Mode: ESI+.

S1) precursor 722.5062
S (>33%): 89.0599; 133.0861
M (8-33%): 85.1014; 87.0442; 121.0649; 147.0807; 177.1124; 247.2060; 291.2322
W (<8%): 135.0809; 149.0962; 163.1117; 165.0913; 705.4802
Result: [M+NH4]+ of C37H68O12; a weak lead is CCCCCCCCCc1ccc(OCCOCCOCCOCCOCCOCCOCCOCCOCCOCCOCCO)cc1 or something close to it. Likely class: Phenol ethers. Confidence 0.52. Elutes at 6.3 min.
Assigned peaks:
- 85.1014: C6H13+
- 87.0442: C4H7O2+
- 89.0599: C4H9O2+
- 121.0649: C8H9O+
- 133.0861: C6H13O3+
- 135.0809: C9H11O+
- 147.0807: C10H11O+
- 149.0962: C10H13O+
- 163.1117: C11H15O+
- 165.0913: C10H13O2+
- 177.1124: C8H17O4+
- 247.2060: C17H27O+
- 291.2322: C19H31O2+
- 705.4802: C37H69O12+ (loss of NH3)
Possible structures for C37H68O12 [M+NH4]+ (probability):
- CCCCCCCCCc1ccc(OCCOCCOCCOCCOCCOCCOCCOCCOCCOCCOCCO)cc1, p=0.37
- CCCCCCC(C)(C)c1ccc(OCCOCCOCCOCCOCCOCCOCCOCCOCCOCCOCCO)cc1, p=0.11
- CCC(C)CCC(CC)c1ccc(OCCOCCOCCOCCOCCOCCOCCOCCOCCOCCOCCO)cc1, p=0.06
- other, p=0.46

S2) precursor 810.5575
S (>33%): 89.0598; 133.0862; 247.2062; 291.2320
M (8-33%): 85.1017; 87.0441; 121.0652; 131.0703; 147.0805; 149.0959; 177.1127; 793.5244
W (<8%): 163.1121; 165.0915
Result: [M+NH4]+ of C41H76O14; a weak lead is CCCCCCCCCc1ccc(OCCOCCOCCOCCOCCOCCOCCOCCOCCOCCOCCOCCOCCO)cc1 or something close to it. Confidence 0.52. Elutes at 6.3 min.
Assigned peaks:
- 85.1017: C6H13+
- 87.0441: C4H7O2+
- 89.0598: C4H9O2+
- 121.0652: C8H9O+
- 131.0703: C6H11O3+
- 133.0862: C6H13O3+
- 147.0805: C10H11O+
- 149.0959: C10H13O+
- 163.1121: C11H15O+
- 165.0915: C10H13O2+
- 177.1127: C8H17O4+
- 247.2062: C17H27O+
- 291.2320: C19H31O2+
Possible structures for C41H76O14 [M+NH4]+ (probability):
- CCCCCCCCCc1ccc(OCCOCCOCCOCCOCCOCCOCCOCCOCCOCCOCCOCCOCCO)cc1, p=0.23
- CCCCCCC(C)(C)c1ccc(OCCOCCOCCOCCOCCOCCOCCOCCOCCOCCOCCOCCOCCO)cc1, p=0.05
- CCC(C)CCC(CC)c1ccc(OCCOCCOCCOCCOCCOCCOCCOCCOCCOCCOCCOCCOCCO)cc1, p=0.05
- CCCCCC(C)(CC)c1ccc(OCCOCCOCCOCCOCCOCCOCCOCCOCCOCCOCCOCCOCCO)cc1, p=0.03
- other, p=0.64

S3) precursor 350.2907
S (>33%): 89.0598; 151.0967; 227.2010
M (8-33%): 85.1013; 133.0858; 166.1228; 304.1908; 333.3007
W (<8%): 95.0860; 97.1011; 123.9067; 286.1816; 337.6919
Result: [M+NH4]+ of C18H36O5; a weak lead is 2-[2-(2-hydroxyethoxy)ethoxy]ethyl dodecanoate, CCCCCCCCCCCC(=O)OCCOCCOCCO or something close to it. Confidence 0.54. Elutes at 6.3 min.
Assigned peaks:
- 85.1013: C6H13+
- 95.0860: C7H11+
- 97.1011: C7H13+
- 151.0967: C6H15O4+
- 166.1228: C10H16NO+
Possible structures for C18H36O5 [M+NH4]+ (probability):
- 2-[2-(2-hydroxyethoxy)ethoxy]ethyl dodecanoate, CCCCCCCCCCCC(=O)OCCOCCOCCO, p=0.54
- other, p=0.46

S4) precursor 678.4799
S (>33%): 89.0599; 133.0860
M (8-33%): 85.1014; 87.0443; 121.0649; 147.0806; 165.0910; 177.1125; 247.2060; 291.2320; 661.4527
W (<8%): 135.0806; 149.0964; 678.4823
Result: [M+NH4]+ of C35H64O11; a weak lead is CCCCCCCCCc1ccc(OCCOCCOCCOCCOCCOCCOCCOCCOCCOCCO)cc1 or something close to it. Likely class: Phenol ethers. Confidence 0.52. Elutes at 6.4 min.
Assigned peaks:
- 85.1014: C6H13+
- 87.0443: C4H7O2+
- 89.0599: C4H9O2+
- 121.0649: C8H9O+
- 133.0860: C6H13O3+
- 135.0806: C9H11O+
- 147.0806: C10H11O+
- 149.0964: C10H13O+
- 165.0910: C10H13O2+
- 177.1125: C8H17O4+
- 247.2060: C17H27O+
- 291.2320: C19H31O2+
- 661.4527: C35H65O11+ (loss of NH3)
- 678.4823: precursor
Possible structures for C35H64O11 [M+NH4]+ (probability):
- CCCCCCCCCc1ccc(OCCOCCOCCOCCOCCOCCOCCOCCOCCOCCO)cc1, p=0.18
- CCCCCCC(C)(C)c1ccc(OCCOCCOCCOCCOCCOCCOCCOCCOCCOCCO)cc1, p=0.14
- CC(C)CC(C)CC(C)c1ccc(OCCOCCOCCOCCOCCOCCOCCOCCOCCOCCO)cc1, p=0.06
- other, p=0.62

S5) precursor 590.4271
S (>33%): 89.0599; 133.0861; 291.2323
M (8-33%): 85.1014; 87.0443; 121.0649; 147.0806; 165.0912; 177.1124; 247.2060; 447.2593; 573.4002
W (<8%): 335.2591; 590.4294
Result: [M+NH4]+ of C31H56O9; a weak lead is CCCCCCCCCc1ccc(OCCOCCOCCOCCOCCOCCOCCOCCO)cc1 or something close to it. Likely class: Phenol ethers. Confidence 0.52. Elutes at 6.4 min.
Assigned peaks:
- 85.1014: C6H13+
- 87.0443: C4H7O2+
- 121.0649: C8H9O+
- 147.0806: C10H11O+
- 165.0912: C10H13O2+
- 247.2060: C17H27O+
- 291.2323: C19H31O2+
- 447.2593: C22H39O9+
- 573.4002: C31H57O9+ (loss of NH3)
- 590.4294: precursor
Possible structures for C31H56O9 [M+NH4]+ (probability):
- CCCCCCCCCc1ccc(OCCOCCOCCOCCOCCOCCOCCOCCO)cc1, p=0.30
- CCCCCCC(C)(C)c1ccc(OCCOCCOCCOCCOCCOCCOCCOCCO)cc1, p=0.20
- other, p=0.50

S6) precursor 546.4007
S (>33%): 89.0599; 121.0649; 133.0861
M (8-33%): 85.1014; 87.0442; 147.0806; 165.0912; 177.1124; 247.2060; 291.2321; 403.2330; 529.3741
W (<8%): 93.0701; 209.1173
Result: [M+NH4]+ of C29H52O8; a weak lead is CCCCCCCCCc1ccc(OCCOCCOCCOCCOCCOCCOCCO)cc1 or something close to it. Likely class: Benzene and substituted derivatives. Confidence 0.52. Elutes at 6.4 min.
Assigned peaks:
- 85.1014: C6H13+
- 87.0442: C4H7O2+
- 93.0701: C7H9+
- 121.0649: C8H9O+
- 147.0806: C10H11O+
- 165.0912: C10H13O2+
- 209.1173: C12H17O3+
- 247.2060: C17H27O+
- 291.2321: C19H31O2+
- 403.2330: C20H35O8+
- 529.3741: C29H53O8+ (loss of NH3)
Possible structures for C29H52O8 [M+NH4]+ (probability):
- CCCCCCCCCc1ccc(OCCOCCOCCOCCOCCOCCOCCO)cc1, p=0.22
- CCCCCCC(C)(C)c1ccc(OCCOCCOCCOCCOCCOCCOCCO)cc1, p=0.18
- other, p=0.60

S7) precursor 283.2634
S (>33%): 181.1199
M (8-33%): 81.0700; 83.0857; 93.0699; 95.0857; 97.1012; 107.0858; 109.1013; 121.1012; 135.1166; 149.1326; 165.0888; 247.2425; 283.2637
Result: Ion formula C18H35O2+; adduct and structure open. Confidence 1.00. Elutes at 6.4 min.
Assigned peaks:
- 81.0700: C6H9+
- 83.0857: C6H11+
- 93.0699: C7H9+
- 95.0857: C7H11+
- 97.1012: C7H13+
- 107.0858: C8H11+
- 109.1013: C8H13+
- 121.1012: C9H13+
- 135.1166: C10H15+
- 149.1326: C11H17+
- 247.2425: C18H31+ (loss of 2 H2O)
- 283.2637: precursor

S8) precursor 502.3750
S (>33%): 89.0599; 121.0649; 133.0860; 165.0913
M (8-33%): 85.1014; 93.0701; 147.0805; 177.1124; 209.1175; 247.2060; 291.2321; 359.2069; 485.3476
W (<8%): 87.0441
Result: [M+NH4]+ of C27H48O7; a weak lead is CCCCCCCCCc1ccc(OCCOCCOCCOCCOCCOCCO)cc1 or something close to it. Confidence 0.51. Elutes at 6.4 min.
Assigned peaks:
- 85.1014: C6H13+
- 87.0441: C4H7O2+
- 93.0701: C7H9+
- 121.0649: C8H9O+
- 147.0805: C10H11O+
- 165.0913: C10H13O2+
- 209.1175: C12H17O3+
- 247.2060: C17H27O+
- 359.2069: C18H31O7+
- 485.3476: C27H49O7+ (loss of NH3)
Possible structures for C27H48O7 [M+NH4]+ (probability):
- CCCCCCC(C)(C)c1ccc(OCCOCCOCCOCCOCCOCCO)cc1, p=0.21
- CCCCCCCCCc1ccc(OCCOCCOCCOCCOCCOCCO)cc1, p=0.14
- other, p=0.65

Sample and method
Source given for the study: Homo sapiens
Instrument: Q Exactive
Extract: ethanol
Material: surface swab
Setting: house
Title: Homechem LCMS data
